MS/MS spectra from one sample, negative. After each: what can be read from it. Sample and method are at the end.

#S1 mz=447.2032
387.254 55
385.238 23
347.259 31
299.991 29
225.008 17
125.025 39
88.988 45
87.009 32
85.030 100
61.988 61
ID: Ion formula probably C24H31O8-. Confidence 0.77. Energy setting: 27.5.
Fragment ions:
- 85.030 C4H5O2-
- 87.009 C3H3O3-
- 88.988 C2HO4-
- 125.025 C6H5O3-

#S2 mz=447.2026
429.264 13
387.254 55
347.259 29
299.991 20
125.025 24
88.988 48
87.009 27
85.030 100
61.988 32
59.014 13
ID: Ion formula probably C24H31O8-. Confidence 0.77. Energy setting: 27.5.
Fragment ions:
- 59.014 C2H3O2-
- 85.030 C4H5O2-
- 87.009 C3H3O3-
- 88.988 C2HO4-
- 125.025 C6H5O3-

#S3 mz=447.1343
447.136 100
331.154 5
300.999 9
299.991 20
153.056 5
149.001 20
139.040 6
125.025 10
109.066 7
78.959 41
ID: Low-mass fragments fit 153.056 C8H9O3-, 139.040 C7H7O3-, 125.025 C6H5O3-, 109.066 C7H9O-. Formula: undetermined. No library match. Energy setting: 27.5.

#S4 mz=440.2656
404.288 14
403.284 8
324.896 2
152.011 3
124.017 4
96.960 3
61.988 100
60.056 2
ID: Ion formula probably C23H38NO7-. Confidence 0.54. Energy setting: 27.5.

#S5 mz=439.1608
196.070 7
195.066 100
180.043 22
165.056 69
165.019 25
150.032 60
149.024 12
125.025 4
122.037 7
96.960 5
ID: Tentatively COc1cc(C(O)C(CO)Oc2c(OC)cc(C(O)C(O)CO)cc2OC)ccc1O (C21H28O10, [M-H]-). Confidence 0.64. Energy setting: 27.5.
Ranked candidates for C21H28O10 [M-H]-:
- COc1cc(C(O)C(CO)Oc2c(OC)cc(C(O)C(O)CO)cc2OC)ccc1O, p=64%
- none of these, p=36%
Fragment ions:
- 125.025 C6H5O3-
- 149.024 C8H5O3-
- 150.032 C8H6O3-•
- 165.019 C8H5O4-
- 165.056 C9H9O3-
- 180.043 C9H8O4-•
- 195.066 C10H11O4-

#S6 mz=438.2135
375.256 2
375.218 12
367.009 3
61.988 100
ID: Ion formula probably C22H32NO8-. Confidence 0.79. Energy setting: 27.5.

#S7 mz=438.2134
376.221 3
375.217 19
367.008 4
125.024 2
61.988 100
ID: Ion formula probably C22H32NO8-. Confidence 0.79. Energy setting: 27.5.

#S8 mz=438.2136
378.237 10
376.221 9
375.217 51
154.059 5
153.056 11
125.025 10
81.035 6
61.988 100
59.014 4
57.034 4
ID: Ion formula probably C22H32NO8-. Confidence 0.79. Energy setting: 27.5.
Fragment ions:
- 81.035 C5H5O-
- 125.025 C6H5O3-
- 153.056 C8H9O3-

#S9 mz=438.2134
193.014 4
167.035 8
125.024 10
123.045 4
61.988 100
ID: Ion formula probably C22H32NO8-. Confidence 0.79. Energy setting: 27.5.
Fragment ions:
- 125.024 C6H5O3-
- 167.035 C8H7O4-

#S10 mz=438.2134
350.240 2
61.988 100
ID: Ion formula probably C22H32NO8-. Confidence 0.52. Energy setting: 27.5.

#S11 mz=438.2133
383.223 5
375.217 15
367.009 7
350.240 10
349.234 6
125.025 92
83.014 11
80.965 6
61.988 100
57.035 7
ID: Ion formula probably C22H32NO8-. Confidence 0.79. Energy setting: 27.5.
Fragment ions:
- 57.035 C3H5O-
- 83.014 C4H3O2-
- 125.025 C6H5O3-

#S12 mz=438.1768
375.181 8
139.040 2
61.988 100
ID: Ion formula probably C21H28NO9-. Confidence 0.57. Energy setting: 27.5.

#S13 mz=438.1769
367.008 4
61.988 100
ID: Ion formula probably C21H28NO9-. Confidence 0.57. Energy setting: 27.5.

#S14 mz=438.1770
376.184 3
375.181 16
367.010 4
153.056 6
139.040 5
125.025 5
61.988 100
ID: Ion formula probably C21H28NO9-. Confidence 0.57. Energy setting: 27.5.
Fragment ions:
- 125.025 C6H5O3-
- 139.040 C7H7O3-
- 153.056 C8H9O3-

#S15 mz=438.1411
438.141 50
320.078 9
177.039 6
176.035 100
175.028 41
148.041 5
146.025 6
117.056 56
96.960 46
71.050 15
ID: Low-mass fragments fit 117.056 C5H9O3-, 71.050 C4H7O-. Formula: undetermined. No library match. Energy setting: 27.5.

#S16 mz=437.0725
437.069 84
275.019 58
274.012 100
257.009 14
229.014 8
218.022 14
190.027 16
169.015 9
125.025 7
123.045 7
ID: Neutral losses: C6H10O5 to 275.019, C6H12O6 to 257.009. Low-mass fragments fit 125.025 C6H5O3-, 123.045 C7H7O2-. Formula candidates: C13H18N4O11P-, score 0.10. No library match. Energy setting: 27.5.

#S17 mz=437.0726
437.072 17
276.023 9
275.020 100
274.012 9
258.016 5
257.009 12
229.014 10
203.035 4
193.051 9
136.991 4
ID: Tentatively O=c1c2cc(O)c(O)cc2oc2c(OC3OC(CO)C(O)C(O)C3O)c(O)cc(O)c12 or a related isomer (C19H18O12, [M-H]-). Confidence 0.50. Energy setting: 27.5.
Fragment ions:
- 193.051 C10H9O4-
- 203.035 C11H7O4-
- 275.020 C13H7O7-
- 437.072 precursor

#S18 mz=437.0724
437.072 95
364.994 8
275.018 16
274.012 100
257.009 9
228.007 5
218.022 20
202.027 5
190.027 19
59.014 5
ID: Tentatively O=c1c2cc(O)c(O)cc2oc2cc(O)c(OC3OC(CO)C(O)C(O)C3O)c(O)c12 or a related isomer (C19H18O12, [M-H]-). Confidence 0.51. Energy setting: 27.5.
Fragment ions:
- 59.014 C2H3O2-
- 190.027 C10H6O4-•
- 218.022 C11H6O5-•
- 437.072 precursor

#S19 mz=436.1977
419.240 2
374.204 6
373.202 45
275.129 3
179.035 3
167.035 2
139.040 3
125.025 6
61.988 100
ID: Ion formula probably C22H30NO8-. Confidence 0.80. Energy setting: 27.5.
Fragment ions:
- 125.025 C6H5O3-

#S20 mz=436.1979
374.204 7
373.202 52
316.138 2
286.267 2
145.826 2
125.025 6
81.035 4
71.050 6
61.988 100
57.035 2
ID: Ion formula probably C22H30NO8-. Confidence 0.80. Energy setting: 27.5.
Fragment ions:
- 71.050 C4H7O-
- 125.025 C6H5O3-

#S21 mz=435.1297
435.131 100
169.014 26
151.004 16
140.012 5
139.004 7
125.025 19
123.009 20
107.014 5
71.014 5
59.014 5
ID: [M-H]- of C21H24O10; probably Phenethyl 6-galloylglucoside, O=C(OCC1OC(OCCc2ccccc2)C(O)C(O)C1O)c1cc(O)c(O)c(O)c1 or a near isomer. Class: Benzene and substituted derivatives. Confidence 0.75. Energy setting: 27.5.
Ranked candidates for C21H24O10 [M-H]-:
- Phenethyl 6-galloylglucoside, O=C(OCC1OC(OCCc2ccccc2)C(O)C(O)C1O)c1cc(O)c(O)c(O)c1, p=75%
- none of these, p=25%
Fragment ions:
- 59.014 C2H3O2-
- 71.014 C3H3O2-
- 125.025 C6H5O3-
- 140.012 C6H4O4-•
- 169.014 C7H5O5-
- 435.131 precursor

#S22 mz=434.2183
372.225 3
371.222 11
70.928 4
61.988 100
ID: Ion formula probably C23H32NO7-. Confidence 0.68. Energy setting: 27.5.

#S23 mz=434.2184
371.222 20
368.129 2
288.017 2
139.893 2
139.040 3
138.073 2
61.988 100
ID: Ion formula probably C23H32NO7-. Confidence 0.86. Energy setting: 27.5.

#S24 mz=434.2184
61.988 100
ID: Ion formula probably C23H32NO7-. Confidence 0.89. Energy setting: 27.5.

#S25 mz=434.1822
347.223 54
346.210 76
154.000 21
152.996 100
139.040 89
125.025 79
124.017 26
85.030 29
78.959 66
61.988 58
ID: Low-mass fragments fit 139.040 C7H7O3-, 125.025 C6H5O3-, 85.030 C4H5O2-. Formula: undetermined. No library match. Energy setting: 27.5.

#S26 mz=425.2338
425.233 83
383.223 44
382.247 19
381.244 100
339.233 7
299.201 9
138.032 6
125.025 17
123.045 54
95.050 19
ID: Likely formula C26H34O5 ([M-H]-, ion C26H33O5-). Confidence 0.81. Energy setting: 27.5.
Fragment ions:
- 95.050 C6H7O-
- 123.045 C7H7O2-
- 125.025 C6H5O3-
- 299.201 C20H27O2-
- 339.233 C23H31O2-
- 381.244 C25H33O3-
- 383.223 C24H31O4-
- 425.233 precursor

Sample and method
Species named by the depositors: Syzygium hancei
Instrument: Q Exactive
Study: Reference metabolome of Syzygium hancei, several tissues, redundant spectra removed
